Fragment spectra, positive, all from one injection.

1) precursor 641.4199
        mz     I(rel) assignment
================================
  205.0361        300
  249.8801         78
  258.7210         78
  284.0666        167
  355.2399         73
  359.2362         76 C26H31O+
  377.2468        210 C26H33O2+
  389.3955        135
  391.2835        168 C24H39O4+
  411.2668        114
  418.4839         70
  429.2784         97 C30H37O2+
  471.2908        105
  472.4258         68
  525.3361         74 C36H45O3+
  563.3863        318
  581.3972        999 C40H53O3+ (C2H4O2 lost)
  641.4180        141 precursor
Call: [M+H-H2O]+ of C42H58O6; a weak lead is Fucoxanthin, CC(=O)OC1CC(C)(C)C(=C=CC(C)=CC=CC(C)=CC=CC=C(C)C=CC=C(C)C(=O)CC23OC2(C)CC(O)CC3(C)C)C(C)(O)C1 or something close to it. Confidence 0.56. RT 22.9 min.
Possible structures for C42H58O6 [M+H-H2O]+ (probability): Fucoxanthin, CC(=O)OC1CC(C)(C)C(=C=CC(C)=CC=CC(C)=CC=CC=C(C)C=CC=C(C)C(=O)CC23OC2(C)CC(O)CC3(C)C)C(C)(O)C1, p=26% | other, p=74%

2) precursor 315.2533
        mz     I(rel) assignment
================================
  139.1117         62  C9H15O+
  146.8302         53
  148.9126         54
  150.8375         56
  185.1172        325 C10H17O3+
  190.1631         53
  190.2306         51
  203.1276        330 C10H19O4+
  205.0126         50
  205.0253        117
  205.0345        330
  205.1205         86
  249.8655         57
  259.1901        999 C14H27O4+ (C4H8 lost)
  273.7157         50
  284.0667        215
  302.2576         50
  302.3427         54
Call: [M+H]+ of C18H34O4; a weak lead is Dibutyl sebacate, CCCCOC(=O)CCCCCCCCC(=O)OCCCC or something close to it. Likely class: Fatty Acyls. This scan alone may not settle the call. Confidence 0.55. RT 23.6 min.
Possible structures for C18H34O4 [M+H]+ (probability): Dibutyl sebacate, CCCCOC(=O)CCCCCCCCC(=O)OCCCC, p=35% | 10-octoxy-10-oxodecanoic acid, CCCCCCCCOC(=O)CCCCCCCCC(=O)O, p=3% | other, p=62%

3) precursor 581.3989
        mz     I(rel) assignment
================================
  205.0354        116
  251.1790        225  C19H23+
  263.1790         64  C20H23+
  275.1793         93  C21H23+
  277.1945        114  C21H25+
  284.0665         59
  329.2249         75
  331.2416         64  C25H31+
  343.2419         66  C26H31+
  355.2414        325  C27H31+
  363.2307         59
  383.2733         88  C29H35+
  411.2674        369 C30H35O+
  425.2830        107 C31H37O+
  507.3241        106
  525.3342         72
  545.3768        111 C40H49O+ (2 H2O lost)
  581.3973        999 precursor
Call: Ion C40H53O3+, likely [M+H]+ of C40H52O3; structure open. Likely class: Prenol lipids. Confidence 0.82. RT 26.3 min.

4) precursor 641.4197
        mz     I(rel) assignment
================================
  205.0248        133
  205.0338        417
  205.0487         83 C11H9O4+
  249.8712         77
  251.1791        238  C19H23+
  284.0664        265
  373.2611         83
  389.3700        156
  389.3974        105
  391.2823        192
  411.2657         99
  415.2632        124 C29H35O2+
  418.4718         90
  471.2944         94
  472.4127         79
  537.5023         81
  563.3879        210 C40H51O2+ (C2H6O3 lost)
  581.3976        999 C40H53O3+ (C2H4O2 lost)
Call: Composition C42H57O5+; not identified further. Likely class: Prenol lipids. This scan alone may not settle the call. Confidence 0.94. RT 26.4 min.
Possible structures for C42H58O6 [M+H-H2O]+ (probability): Fucoxanthin, CC(=O)OC1CC(C)(C)C(=C=CC(C)=CC=CC(C)=CC=CC=C(C)C=CC=C(C)C(=O)CC23OC2(C)CC(O)CC3(C)C)C(C)(O)C1, p=23% | other, p=77%

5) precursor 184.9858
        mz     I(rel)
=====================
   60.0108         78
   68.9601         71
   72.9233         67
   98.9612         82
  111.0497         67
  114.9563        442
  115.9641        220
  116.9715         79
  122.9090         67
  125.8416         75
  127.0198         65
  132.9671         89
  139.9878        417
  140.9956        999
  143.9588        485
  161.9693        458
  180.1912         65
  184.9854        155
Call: Reads as inorganic or metal-containing ion. Confidence 0.80. RT 37.4 min.

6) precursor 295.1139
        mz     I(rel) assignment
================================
   89.0181         30
  100.0057         31
  108.1150         31
  115.0182         30
  120.8833         37
  156.0724         38
  181.9709         34
  184.1714         32
  204.9448         36
  205.0314        252
  205.1172         48
  211.0710        397 C9H11N2O4+ (CH8O4 lost)
  233.8733         31
  257.1525         38
  259.0921        999 C10H15N2O6+ (2 H2O lost)
  259.2009         43
  273.1963         33
  284.0661        122
Call: Best ion formula, uncertain: C10H19N2O8+. This scan alone may not settle the call. Confidence 0.70. RT 37.5 min.

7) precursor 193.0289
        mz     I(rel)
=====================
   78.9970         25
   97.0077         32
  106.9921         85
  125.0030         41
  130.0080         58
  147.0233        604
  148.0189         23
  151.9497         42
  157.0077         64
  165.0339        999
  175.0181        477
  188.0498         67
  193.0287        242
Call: Losses from the precursor: H2O to 175.0181, CO to 165.0339, CH2O2 to 147.0233. No formula scored well. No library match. RT 37.9 min.

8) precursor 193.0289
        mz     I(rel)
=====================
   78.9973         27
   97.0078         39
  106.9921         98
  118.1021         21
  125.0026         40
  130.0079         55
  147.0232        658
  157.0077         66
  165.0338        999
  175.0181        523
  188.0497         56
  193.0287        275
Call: Losses from the precursor: H2O to 175.0181, CO to 165.0338, CH2O2 to 147.0232. No formula scored well. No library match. RT 38.4 min.

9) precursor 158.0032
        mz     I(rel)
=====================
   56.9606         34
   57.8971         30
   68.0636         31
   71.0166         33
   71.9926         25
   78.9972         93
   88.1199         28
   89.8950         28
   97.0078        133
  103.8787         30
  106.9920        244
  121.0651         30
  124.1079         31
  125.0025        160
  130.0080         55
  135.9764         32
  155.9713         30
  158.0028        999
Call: Losses from the precursor: CO to 130.0080. No formula scored well. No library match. RT 38.7 min.

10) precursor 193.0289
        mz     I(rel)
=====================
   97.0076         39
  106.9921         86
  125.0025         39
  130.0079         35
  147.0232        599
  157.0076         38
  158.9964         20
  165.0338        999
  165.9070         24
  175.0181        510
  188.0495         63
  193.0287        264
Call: Losses from the precursor: H2O to 175.0181, CO to 165.0338, CH2O2 to 147.0232. No formula scored well. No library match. RT 38.8 min.

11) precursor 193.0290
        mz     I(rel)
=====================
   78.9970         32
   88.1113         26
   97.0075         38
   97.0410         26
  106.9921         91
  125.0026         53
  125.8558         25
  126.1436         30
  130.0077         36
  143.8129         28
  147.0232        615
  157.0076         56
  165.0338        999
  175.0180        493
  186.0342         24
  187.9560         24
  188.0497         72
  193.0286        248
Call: Losses from the precursor: H2O to 175.0180, CO to 165.0338, CH2O2 to 147.0232. No formula scored well. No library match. RT 39.8 min.

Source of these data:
Source: Chrysotila carterae
Mass spectrometer: LTQ Orbitrap
Material: microalgal culture extract
Extract: ethyl acetate
Strain: CCAP 961-8
Title: Exploring the Chemical Space of Seaweeds and Microalgae Using Comparative Metabolomics
